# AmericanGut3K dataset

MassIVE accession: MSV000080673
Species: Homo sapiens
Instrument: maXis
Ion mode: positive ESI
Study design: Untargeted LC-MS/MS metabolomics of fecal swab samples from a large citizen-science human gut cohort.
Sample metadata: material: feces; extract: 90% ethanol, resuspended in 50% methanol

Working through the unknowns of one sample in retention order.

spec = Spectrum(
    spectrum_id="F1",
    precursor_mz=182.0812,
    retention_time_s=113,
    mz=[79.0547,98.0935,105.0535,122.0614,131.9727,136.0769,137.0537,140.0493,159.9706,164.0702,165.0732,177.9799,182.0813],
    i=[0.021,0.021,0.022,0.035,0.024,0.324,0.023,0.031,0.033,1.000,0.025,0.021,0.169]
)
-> Likely formula C9H11NO3 ([M+H]+, ion C9H12NO3+). This scan alone may not settle the call.

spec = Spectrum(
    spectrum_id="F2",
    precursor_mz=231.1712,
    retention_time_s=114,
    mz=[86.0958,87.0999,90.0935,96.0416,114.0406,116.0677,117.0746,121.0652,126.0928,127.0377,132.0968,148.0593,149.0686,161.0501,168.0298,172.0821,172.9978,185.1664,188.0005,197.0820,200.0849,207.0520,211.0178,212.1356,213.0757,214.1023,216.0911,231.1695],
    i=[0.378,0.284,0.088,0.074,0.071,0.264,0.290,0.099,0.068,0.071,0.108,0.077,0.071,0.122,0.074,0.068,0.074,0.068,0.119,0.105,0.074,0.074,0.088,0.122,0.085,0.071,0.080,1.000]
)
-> The ion is C11H23N2O3+. This scan alone may not settle the call.

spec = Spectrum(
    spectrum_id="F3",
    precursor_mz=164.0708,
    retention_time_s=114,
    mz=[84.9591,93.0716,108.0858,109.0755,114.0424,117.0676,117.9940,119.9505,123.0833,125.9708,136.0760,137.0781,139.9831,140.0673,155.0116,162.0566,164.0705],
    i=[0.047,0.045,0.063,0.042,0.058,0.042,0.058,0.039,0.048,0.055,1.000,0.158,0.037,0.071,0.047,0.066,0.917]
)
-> The ion is C9H10NO2+. This scan alone may not settle the call.

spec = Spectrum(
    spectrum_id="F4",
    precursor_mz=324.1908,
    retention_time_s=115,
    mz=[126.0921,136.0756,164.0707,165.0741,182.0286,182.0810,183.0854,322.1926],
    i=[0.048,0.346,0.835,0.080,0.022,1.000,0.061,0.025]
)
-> Peaks explained: 182.0810 C9H12NO3+, 164.0707 C9H10NO2+, 136.0756 C8H10NO+, 126.0921 C7H12NO+. Ion formula probably C16H26N3O4+.

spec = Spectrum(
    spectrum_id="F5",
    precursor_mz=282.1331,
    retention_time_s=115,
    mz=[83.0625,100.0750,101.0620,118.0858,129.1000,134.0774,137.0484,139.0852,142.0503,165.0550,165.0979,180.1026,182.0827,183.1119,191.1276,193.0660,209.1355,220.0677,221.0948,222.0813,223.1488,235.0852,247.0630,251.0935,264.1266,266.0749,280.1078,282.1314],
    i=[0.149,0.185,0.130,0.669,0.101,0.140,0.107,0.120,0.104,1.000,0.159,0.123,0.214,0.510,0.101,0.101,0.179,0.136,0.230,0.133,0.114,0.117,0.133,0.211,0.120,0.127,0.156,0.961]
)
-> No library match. Formula: undetermined. Fragments with one fitting formula: 142.0503 C6H8NO3+, 118.0858 C5H12NO2+.

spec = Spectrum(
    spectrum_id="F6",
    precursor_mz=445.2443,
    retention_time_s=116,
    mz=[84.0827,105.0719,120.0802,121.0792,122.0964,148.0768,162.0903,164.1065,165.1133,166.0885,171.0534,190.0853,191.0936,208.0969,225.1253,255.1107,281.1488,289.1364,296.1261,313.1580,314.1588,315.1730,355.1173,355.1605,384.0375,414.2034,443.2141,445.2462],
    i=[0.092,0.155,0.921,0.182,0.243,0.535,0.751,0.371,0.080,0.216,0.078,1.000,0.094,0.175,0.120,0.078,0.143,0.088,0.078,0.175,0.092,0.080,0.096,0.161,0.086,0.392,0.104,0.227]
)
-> Fragments: 414.2034 C22H28N3O5+, 148.0768 C9H10NO+, 120.0802 C8H10N+. Ion formula probably C23H33N4O5+.
Chance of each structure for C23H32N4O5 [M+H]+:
Radiosumin B, CNC1C=CC(=CC(NC(C)=O)C(=O)NC(C=C2C=CC(NC(C)=O)CC2)C(=O)O)CC1, p=35%
not listed, p=65%

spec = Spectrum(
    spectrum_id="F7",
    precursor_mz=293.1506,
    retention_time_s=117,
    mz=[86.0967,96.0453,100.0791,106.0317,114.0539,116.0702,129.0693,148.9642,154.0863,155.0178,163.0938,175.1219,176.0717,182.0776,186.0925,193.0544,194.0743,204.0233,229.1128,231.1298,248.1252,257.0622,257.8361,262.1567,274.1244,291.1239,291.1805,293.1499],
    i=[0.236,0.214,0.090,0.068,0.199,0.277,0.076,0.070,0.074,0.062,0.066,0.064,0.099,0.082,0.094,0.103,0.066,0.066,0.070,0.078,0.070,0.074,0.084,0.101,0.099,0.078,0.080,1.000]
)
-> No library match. Formula: undetermined. Fragments with one fitting formula: 154.0863 C8H12NO2+, 129.0693 C10H9+, 116.0702 C5H10NO2+, 86.0967 C5H12N+.

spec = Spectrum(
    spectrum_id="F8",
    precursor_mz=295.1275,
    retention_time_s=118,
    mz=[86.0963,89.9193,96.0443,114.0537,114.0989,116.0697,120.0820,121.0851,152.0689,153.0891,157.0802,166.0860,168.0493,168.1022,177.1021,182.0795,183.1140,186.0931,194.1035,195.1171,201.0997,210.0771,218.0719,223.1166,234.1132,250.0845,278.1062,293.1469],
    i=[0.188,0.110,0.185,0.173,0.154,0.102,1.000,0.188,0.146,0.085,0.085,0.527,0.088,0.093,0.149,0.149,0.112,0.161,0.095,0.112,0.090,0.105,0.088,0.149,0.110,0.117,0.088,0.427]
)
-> The ion is C14H19N2O5+. This scan alone may not settle the call.

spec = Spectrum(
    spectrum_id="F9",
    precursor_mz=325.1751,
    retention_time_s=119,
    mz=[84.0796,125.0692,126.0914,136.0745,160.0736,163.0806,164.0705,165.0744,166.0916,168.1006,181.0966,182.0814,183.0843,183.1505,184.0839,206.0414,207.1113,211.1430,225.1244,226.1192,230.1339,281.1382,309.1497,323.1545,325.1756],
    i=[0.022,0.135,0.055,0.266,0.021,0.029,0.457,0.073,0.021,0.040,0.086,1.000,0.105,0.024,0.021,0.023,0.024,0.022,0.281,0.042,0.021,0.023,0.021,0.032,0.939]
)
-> Ion formula probably C16H25N2O5+. This scan alone may not settle the call.

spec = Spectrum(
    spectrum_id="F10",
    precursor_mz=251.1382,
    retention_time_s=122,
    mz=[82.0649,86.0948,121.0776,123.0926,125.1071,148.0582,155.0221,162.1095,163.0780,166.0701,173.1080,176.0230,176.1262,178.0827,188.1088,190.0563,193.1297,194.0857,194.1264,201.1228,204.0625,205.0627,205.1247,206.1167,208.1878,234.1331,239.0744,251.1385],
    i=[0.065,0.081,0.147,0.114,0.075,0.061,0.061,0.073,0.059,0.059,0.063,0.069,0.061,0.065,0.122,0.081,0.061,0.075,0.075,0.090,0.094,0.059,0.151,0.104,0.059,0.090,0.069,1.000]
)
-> Ion formula probably C13H19N2O3+. This scan alone may not settle the call.

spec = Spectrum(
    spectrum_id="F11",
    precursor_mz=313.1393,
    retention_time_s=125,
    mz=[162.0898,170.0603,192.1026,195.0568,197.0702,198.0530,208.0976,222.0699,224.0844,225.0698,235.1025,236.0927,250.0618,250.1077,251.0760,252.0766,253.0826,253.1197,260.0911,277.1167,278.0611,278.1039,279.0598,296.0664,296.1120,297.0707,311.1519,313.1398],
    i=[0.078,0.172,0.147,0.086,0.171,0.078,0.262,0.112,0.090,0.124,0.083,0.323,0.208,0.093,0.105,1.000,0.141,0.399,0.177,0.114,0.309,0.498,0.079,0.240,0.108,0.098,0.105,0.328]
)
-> Fragments: 260.0911 C14H14NO4+, 236.0927 C12H14NO4+, 208.0976 C11H14NO3+. Ion formula probably C14H21N2O6+.

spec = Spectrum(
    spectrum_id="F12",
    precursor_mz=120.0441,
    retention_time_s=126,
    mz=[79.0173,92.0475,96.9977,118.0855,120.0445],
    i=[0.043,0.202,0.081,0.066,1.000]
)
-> The ion is C7H6NO+. This scan alone may not settle the call.

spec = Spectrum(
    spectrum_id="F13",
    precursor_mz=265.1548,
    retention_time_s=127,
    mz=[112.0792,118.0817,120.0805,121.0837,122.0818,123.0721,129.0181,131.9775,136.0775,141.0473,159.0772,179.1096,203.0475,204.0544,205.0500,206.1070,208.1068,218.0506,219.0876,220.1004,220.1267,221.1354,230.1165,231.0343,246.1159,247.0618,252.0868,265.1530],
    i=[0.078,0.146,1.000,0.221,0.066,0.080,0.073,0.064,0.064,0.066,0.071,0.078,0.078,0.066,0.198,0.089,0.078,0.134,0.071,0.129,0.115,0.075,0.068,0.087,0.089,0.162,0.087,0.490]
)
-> Assigned ions: 159.0772 C6H11N2O3+, 122.0818 C4H12NO3+, 120.0805 C8H10N+. Likely formula C14H20N2O3 ([M+H]+, ion C14H21N2O3+).

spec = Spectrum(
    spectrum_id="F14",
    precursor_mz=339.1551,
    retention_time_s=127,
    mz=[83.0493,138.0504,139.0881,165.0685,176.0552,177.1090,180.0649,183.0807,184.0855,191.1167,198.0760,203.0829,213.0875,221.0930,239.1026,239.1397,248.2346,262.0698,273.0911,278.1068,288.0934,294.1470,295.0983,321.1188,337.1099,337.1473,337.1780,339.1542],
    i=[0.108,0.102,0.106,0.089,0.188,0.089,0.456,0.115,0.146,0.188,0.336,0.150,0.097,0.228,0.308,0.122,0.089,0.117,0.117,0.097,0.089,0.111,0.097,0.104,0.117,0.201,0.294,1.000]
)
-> Assigned ions: 239.1397 C12H19N2O3+, 239.1026 C11H15N2O4+, 221.0930 C11H13N2O3+, 198.0760 C9H12NO4+, 180.0649 C9H10NO3+, 176.0552 C6H10NO5+. Ion formula probably C16H23N2O6+.

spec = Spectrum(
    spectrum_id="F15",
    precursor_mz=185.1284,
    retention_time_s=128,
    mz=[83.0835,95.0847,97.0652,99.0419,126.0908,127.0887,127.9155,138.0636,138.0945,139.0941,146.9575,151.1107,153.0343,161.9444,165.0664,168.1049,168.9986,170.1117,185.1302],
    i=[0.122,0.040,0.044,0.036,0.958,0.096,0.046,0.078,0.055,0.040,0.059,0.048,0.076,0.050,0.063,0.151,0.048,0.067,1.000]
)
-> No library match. Formula candidates: C9H17N2O2+ 0.30.

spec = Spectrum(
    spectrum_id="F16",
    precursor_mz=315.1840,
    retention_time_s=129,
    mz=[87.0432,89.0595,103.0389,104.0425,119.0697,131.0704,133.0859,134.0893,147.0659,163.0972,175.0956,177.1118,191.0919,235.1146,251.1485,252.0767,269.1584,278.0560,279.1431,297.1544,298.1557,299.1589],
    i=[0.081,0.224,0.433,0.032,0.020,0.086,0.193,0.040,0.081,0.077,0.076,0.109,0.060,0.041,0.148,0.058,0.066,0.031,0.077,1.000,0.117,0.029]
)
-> Likely magnesium adduct ion: MgC15H31O3S+.

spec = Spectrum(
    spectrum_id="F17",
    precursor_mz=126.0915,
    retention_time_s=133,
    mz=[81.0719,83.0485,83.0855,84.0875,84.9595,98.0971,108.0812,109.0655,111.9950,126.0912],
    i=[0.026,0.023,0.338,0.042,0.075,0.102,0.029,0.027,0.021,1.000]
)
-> Fragments: 108.0812 C7H10N+, 98.0971 C6H12N+, 83.0855 C6H11+. Likely formula C7H11NO ([M+H]+, ion C7H12NO+).
Chance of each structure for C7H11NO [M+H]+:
cyclohexyl isocyanate, O=C=NC1CCCCC1, p=25%
2,5-dimethyl-2,5-dihydro-1H-pyridin-6-one, CC1C=CC(C)C(=O)N1, p=19%
2,3,4-trimethyl-1,2-dihydropyrrol-5-one, CC1=C(C)C(C)NC1=O, p=8%
not listed, p=48%

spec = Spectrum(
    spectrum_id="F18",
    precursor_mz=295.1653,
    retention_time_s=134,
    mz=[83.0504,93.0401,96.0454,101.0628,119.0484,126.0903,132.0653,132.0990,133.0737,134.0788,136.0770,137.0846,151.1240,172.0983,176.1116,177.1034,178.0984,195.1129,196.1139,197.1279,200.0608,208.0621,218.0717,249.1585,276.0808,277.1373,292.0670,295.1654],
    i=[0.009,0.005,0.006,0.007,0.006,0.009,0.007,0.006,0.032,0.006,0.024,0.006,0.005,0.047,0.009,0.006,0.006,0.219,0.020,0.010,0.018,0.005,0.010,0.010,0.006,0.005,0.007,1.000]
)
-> Likely formula C15H22N2O4 ([M+H]+, ion C15H23N2O4+). This scan alone may not settle the call.

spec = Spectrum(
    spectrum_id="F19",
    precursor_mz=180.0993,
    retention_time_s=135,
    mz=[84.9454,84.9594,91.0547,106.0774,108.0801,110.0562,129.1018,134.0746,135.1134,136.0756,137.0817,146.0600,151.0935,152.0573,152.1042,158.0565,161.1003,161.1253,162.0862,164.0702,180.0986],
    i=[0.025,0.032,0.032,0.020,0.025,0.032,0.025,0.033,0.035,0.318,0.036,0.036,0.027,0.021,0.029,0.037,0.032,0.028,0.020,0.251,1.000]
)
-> Ion formula probably C8H15NNaO2+. This scan alone may not settle the call.
